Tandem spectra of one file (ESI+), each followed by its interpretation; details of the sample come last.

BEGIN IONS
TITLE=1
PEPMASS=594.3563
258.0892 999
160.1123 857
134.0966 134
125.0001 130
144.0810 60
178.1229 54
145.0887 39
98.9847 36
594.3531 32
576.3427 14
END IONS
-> Fragments with one fitting formula: 160.1123 C11H14N+, 144.0810 C10H10N+, 134.0966 C9H12N+. Ranked ion formulas (unconfirmed): C32H53NO7P+, score 0.80. If right, neutral C32H52NO7P, [M+H]+. Energy setting: 27.5.

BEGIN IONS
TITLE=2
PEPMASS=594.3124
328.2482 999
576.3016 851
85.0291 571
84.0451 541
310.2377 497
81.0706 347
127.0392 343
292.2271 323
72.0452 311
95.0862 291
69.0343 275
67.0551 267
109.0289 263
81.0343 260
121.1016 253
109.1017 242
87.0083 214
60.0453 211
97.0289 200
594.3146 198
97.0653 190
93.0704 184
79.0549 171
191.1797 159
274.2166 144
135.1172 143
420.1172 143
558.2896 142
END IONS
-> Ion formula probably C27H48NO13+. (p = 0.83). Energy setting: 27.5.

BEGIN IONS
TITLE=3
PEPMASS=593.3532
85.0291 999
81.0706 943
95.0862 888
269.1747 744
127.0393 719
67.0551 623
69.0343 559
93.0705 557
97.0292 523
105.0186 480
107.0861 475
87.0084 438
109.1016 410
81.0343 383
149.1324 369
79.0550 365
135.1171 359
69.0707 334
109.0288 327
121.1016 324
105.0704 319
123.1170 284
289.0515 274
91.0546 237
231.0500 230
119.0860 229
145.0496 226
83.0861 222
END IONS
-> Main product ions: 269.1747 C15H25O4+, 95.0862 C7H11+, 85.0291 C4H5O2+, 81.0706 C6H9+. Likely formula C29H52O12 ([M+H]+, ion C29H53O12+). (p = 0.75). Energy setting: 27.5.

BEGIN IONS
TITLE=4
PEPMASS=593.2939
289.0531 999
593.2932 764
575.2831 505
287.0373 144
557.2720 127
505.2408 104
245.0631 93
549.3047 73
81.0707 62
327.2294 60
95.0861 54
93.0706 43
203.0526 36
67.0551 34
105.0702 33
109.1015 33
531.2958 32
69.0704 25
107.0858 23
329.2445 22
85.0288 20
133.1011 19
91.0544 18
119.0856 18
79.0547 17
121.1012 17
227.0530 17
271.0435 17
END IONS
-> Likely formula C29H46O11 ([M+Na]+, ion C29H46NaO11+). Likely class: Prenol lipids. (p = 0.86). Energy setting: 27.5.

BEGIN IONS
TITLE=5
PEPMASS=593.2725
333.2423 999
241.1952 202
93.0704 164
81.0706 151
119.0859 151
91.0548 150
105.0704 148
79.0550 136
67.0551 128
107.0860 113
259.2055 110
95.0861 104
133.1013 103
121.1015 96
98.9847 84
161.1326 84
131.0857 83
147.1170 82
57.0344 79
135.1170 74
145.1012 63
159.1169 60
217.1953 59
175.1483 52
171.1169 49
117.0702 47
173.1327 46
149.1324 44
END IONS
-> Ion formula C27H46O12P+; adduct and structure open. Likely class: Glycerophospholipids. (p = 1.00). Energy setting: 27.5.

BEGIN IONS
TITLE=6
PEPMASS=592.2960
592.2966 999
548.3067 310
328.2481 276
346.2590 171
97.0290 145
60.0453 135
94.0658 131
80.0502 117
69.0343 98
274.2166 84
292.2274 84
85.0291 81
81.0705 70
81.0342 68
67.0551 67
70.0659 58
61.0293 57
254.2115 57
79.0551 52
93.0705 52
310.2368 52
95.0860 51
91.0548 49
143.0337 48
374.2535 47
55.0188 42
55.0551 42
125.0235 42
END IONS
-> Mass differences fit CO2 to 548.3067. Fragments: 548.3067 C26H46NO11+, 346.2590 C18H36NO5+. Ion formula probably C27H46NO13+. (p = 0.78). Energy setting: 27.5.

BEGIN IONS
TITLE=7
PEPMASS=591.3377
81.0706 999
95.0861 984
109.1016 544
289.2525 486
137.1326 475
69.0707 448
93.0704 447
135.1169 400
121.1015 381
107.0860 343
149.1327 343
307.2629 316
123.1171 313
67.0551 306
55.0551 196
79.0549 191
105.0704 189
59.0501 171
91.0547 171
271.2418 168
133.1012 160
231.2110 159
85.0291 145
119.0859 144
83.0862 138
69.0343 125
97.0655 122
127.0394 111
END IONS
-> Ranked ion formulas (unconfirmed): C29H51O12+, score 0.69. If right, neutral C29H50O12, [M+H]+. Assuming C29H51O12+: main product ions: 95.0861 C7H11+, 81.0706 C6H9+. Energy setting: 27.5.

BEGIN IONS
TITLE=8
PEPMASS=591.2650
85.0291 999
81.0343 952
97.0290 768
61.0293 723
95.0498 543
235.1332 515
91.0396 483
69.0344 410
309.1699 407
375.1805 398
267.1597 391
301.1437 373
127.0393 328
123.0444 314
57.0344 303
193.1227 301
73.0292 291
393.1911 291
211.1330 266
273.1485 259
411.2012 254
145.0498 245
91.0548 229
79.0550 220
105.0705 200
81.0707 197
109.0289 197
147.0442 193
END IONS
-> Mass differences fit C12H20O10 to 267.1597. Assigned ions: 85.0291 C4H5O2+, 81.0343 C5H5O+. Likely formula C27H42O14 ([M+H]+, ion C27H43O14+). (p = 0.72). Energy setting: 27.5.

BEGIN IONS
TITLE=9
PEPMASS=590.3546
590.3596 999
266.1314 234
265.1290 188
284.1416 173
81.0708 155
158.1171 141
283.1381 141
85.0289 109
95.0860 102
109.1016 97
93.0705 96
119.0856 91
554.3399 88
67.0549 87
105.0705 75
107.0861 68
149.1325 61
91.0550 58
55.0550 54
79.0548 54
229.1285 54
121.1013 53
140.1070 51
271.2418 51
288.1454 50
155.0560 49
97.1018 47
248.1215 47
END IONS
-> Fragments with one fitting formula: 109.1016 C8H13+, 95.0860 C7H11+, 85.0289 C4H5O2+. Energy setting: 27.5.

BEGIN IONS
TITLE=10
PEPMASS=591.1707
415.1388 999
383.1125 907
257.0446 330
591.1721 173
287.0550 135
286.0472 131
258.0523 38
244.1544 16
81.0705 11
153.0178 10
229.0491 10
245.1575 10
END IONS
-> Mass differences fit C6H8O6 to 415.1388. Ion formula probably C28H31O14+. (p = 0.58). Energy setting: 27.5.

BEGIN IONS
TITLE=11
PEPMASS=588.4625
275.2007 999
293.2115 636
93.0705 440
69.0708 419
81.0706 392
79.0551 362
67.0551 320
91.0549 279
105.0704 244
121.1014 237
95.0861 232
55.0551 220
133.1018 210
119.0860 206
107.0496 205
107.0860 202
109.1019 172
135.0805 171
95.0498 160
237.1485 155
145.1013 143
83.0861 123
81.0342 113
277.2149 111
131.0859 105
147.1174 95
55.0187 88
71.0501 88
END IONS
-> Fragments: 293.2115 C18H29O3+, 275.2007 C18H27O2+, 93.0705 C7H9+, 69.0708 C5H9+. Ion formula probably C36H62NO5+. (p = 0.59). Energy setting: 27.5.

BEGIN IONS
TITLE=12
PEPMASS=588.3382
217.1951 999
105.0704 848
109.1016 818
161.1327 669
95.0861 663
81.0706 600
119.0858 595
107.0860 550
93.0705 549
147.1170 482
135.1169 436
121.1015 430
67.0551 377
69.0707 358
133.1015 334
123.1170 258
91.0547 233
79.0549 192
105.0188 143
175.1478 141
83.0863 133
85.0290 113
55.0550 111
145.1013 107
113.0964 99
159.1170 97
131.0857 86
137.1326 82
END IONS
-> Assigned ions: 217.1951 C16H25+, 161.1327 C12H17+, 109.1016 C8H13+, 105.0704 C8H9+. Tentatively C=C1C(OC2OC(CO)C(O)C(O)C2O)CC2C(C)(C)C(O)CCC2(C)C1CCC(C)=CCOC(=O)CC(=O)O or a related isomer (C29H46O11, [M+NH4]+). (p = 0.55). Energy setting: 27.5.
Chance of each structure for C29H46O11 [M+NH4]+: C=C1C(OC2OC(CO)C(O)C(O)C2O)CC2C(C)(C)C(O)CCC2(C)C1CCC(C)=CCOC(=O)CC(=O)O: 11% | none of these: 89%

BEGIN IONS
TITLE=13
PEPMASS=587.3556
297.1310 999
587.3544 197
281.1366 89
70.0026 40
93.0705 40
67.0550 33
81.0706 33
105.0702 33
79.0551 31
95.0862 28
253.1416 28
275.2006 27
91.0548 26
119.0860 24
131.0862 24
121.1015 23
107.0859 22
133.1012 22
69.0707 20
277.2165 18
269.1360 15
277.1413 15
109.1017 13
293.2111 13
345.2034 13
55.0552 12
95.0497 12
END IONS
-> Ranked ion formulas (unconfirmed): C32H52NaO8+, score 0.36. Energy setting: 27.5.

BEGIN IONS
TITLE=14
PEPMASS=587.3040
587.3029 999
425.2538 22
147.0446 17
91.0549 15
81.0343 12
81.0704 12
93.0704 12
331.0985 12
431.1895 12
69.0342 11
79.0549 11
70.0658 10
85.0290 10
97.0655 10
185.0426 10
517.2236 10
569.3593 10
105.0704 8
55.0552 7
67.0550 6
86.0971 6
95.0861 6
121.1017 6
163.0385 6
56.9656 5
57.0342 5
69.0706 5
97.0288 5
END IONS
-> Fragments with one fitting formula: 93.0704 C7H9+, 91.0549 C7H7+, 81.0704 C6H9+. Energy setting: 27.5.

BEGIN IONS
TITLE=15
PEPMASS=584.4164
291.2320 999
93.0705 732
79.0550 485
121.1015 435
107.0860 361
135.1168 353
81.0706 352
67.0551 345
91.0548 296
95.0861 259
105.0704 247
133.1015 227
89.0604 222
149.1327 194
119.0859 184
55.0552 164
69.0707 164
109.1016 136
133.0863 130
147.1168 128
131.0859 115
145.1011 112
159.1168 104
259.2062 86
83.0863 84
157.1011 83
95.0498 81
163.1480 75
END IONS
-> Fragments: 291.2320 C19H31O2+, 135.1168 C10H15+, 121.1015 C9H13+, 107.0860 C8H11+, 93.0705 C7H9+, 79.0550 C6H7+. Ion formula probably C32H58NO8+. (p = 0.60). Energy setting: 27.5.

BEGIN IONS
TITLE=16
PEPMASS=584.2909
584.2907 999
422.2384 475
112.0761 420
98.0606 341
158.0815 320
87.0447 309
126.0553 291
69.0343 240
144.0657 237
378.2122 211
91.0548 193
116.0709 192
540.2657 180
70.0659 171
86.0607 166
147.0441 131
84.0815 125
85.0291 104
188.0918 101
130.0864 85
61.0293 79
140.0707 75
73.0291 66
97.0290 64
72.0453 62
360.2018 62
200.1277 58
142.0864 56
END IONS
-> Mass differences fit C6H10O5 to 422.2384. Fragments with one fitting formula: 158.0815 C7H12NO3+, 112.0761 C6H10NO+, 98.0606 C5H8NO+. Energy setting: 27.5.

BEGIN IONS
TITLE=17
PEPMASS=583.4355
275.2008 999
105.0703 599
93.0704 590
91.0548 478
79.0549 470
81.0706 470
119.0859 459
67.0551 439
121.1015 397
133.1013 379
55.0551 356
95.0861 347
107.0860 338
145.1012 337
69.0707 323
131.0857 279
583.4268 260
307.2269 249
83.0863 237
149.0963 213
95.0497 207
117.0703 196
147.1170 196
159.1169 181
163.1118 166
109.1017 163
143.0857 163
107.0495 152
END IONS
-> Ion formula probably C37H59O5+. (p = 0.81). Energy setting: 27.5.

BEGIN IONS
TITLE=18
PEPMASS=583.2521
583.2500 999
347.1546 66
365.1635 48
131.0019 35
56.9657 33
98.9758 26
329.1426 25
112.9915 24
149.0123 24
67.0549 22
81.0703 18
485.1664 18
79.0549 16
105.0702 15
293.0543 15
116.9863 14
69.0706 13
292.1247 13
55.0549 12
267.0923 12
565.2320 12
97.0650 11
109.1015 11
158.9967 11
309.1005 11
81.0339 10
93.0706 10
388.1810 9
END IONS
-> Fragments with one fitting formula: 81.0703 C6H9+, 79.0549 C6H7+, 67.0549 C5H7+. Energy setting: 27.5.

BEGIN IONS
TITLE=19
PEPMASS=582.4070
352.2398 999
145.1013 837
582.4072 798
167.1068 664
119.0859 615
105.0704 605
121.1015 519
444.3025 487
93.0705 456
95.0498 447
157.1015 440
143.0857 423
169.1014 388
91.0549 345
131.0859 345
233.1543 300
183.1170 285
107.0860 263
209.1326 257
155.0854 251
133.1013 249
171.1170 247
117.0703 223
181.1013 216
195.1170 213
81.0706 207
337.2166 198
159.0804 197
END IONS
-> Fragments with one fitting formula: 145.1013 C11H13+, 119.0859 C9H11+, 105.0704 C8H9+. Ranked ion formulas (unconfirmed): C36H57NO3P+, score 0.08. Energy setting: 27.5.

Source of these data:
Source given for the study: Broussonetia papyrifera
Mass spectrometer: Q Exactive
Project: Reference metabolome of Broussonetia papyrifera, several tissues, redundant spectra removed
